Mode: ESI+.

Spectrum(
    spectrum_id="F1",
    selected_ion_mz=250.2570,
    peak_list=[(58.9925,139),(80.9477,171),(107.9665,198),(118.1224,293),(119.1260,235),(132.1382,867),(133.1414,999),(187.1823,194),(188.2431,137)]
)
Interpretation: No formula scored well. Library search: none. tR 24.7 min. Energy setting: 30.

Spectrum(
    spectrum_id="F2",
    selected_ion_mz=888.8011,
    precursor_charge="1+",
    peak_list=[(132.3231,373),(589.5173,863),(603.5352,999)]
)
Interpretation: Likely formula C56H102O6 ([M+NH4]+, ion C56H106NO6+). Class: Glycerolipids. Estimated probability 0.81. tR 24.7 min. Energy setting: 30.
Peaks: m/z 603.5352 C39H71O4+ | m/z 589.5173 C38H69O4+

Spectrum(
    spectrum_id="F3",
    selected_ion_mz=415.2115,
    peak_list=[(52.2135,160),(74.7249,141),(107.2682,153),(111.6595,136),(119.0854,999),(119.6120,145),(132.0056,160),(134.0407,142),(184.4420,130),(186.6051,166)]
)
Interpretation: Ion formula probably C24H31O6+. Some main peaks are unassigned, so the spectrum may be mixed. tR 24.7 min. Energy setting: 30.

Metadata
Species: Caenorhabditis elegans
Acquired on: Thermo Orbitrap ID-X Tribrid
Medium: NGM plates with OP50, 51 mM NaCl
Material: whole worms (day 1 adults)
Method: positive mode lipidomics, C18
Time: day 1 adult
Genotype: wild type
Sample: sample source: C.Elegans tissue
Data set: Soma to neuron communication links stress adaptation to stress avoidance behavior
